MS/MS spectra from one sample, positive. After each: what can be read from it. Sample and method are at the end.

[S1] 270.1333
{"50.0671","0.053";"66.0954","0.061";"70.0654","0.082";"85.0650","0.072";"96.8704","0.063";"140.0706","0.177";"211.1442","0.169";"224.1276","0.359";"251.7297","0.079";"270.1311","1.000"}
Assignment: Neutral losses: CH2O2 to 224.1276. Small ions: 140.0706 C7H10NO2+, 85.0650 C5H9O+, 70.0654 C4H8N+. Possible markers: 70.0654 (proline immonium). Eluted at 53 s.

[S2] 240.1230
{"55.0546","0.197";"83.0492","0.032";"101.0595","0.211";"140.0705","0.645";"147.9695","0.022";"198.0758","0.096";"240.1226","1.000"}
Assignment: Ion formula probably C12H18NO4+. This scan alone may not settle the call. Eluted at 61 s.
Peaks: 55.0546 = C4H7+ (loss of C8H11NO4) | 83.0492 = C5H7O+ (loss of C7H11NO3) | 101.0595 = C5H9O2+ (loss of C7H9NO2) | 140.0705 = C7H10NO2+ (loss of C5H8O2) | 198.0758 = C9H12NO4+ (loss of C3H6) | 240.1226 = C12H18NO4+ (precursor)

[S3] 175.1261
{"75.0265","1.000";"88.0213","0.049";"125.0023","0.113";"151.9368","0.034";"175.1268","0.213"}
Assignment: Ion formula probably C8H19N2S+. This scan alone may not settle the call. Eluted at 62 s.
Peaks: 75.0265 = C3H7S+ (loss of C5H12N2) | 88.0213 = C3H6NS+ (loss of C5H13N) | 175.1268 = C8H19N2S+ (precursor)

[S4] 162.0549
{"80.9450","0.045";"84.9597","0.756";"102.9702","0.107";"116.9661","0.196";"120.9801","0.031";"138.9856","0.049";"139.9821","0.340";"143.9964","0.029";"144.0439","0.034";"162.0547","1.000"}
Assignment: Reads as magnesium adduct ion (MgC3H12N3OS+). Eluted at 64 s.

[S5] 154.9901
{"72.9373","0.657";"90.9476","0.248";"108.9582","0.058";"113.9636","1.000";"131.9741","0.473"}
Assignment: Reads as inorganic or metal-containing ion. Eluted at 65 s.

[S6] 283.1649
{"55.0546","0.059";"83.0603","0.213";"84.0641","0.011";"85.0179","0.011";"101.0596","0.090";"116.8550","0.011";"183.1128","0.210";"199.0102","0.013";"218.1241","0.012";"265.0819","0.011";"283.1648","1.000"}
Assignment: Ion formula probably C14H23N2O4+. Eluted at 60 s.
Possible structures for C14H23N2O4 [M]+ (probability): Cc1n(CCCCC(=O)O)cc[n+]1CCCCC(=O)O (in silico) 0.16 | something else 0.84
Peaks: 55.0546 = C4H7+ | 83.0603 = C4H7N2+ | 101.0596 = C5H9O2+ (loss of C9H14N2O2) | 183.1128 = C9H15N2O2+ (loss of C5H8O2) | 283.1648 = C14H23N2O4+ (precursor)

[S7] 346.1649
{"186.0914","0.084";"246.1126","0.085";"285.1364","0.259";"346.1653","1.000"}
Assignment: [M+H]+ of C19H23NO5; best candidate, uncertain: COc1cccc(OC)c1OCCNCC1COc2ccccc2O1. This scan alone may not settle the call. Eluted at 50 s.
Possible structures for C19H23NO5 [M+H]+ (probability): COc1cccc(OC)c1OCCNCC1COc2ccccc2O1 0.53 | something else 0.47
Peaks: 186.0914 = C12H12NO+ (loss of C7H12O4) | 246.1126 = C14H16NO3+ (loss of C5H8O2) | 285.1364 = C17H19NO3+• | 346.1653 = C19H24NO5+ (precursor)

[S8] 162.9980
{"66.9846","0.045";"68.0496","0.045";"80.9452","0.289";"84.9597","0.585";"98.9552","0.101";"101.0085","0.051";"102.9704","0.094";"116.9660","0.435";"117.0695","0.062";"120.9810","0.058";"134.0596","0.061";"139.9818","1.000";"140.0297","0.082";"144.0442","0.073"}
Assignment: Reads as inorganic or metal-containing ion. This scan alone may not settle the call. Eluted at 49 s.

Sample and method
Organism: Mus musculus
MS platform: Q Exactive
Strain: C57BL/6N
Latitude and longitude as deposited: 42.06 N, 87.67 W
Method: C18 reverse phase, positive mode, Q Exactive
Sleep: sleep deprivation
Extract: methanol-water (1:1)
Treatment: BBS (control)
Material: stool
Time: pre sleep deprivation
Project: ONR Primary - Stool
Tags: sleep, GNPS, ONR, Stool, Metabolomics
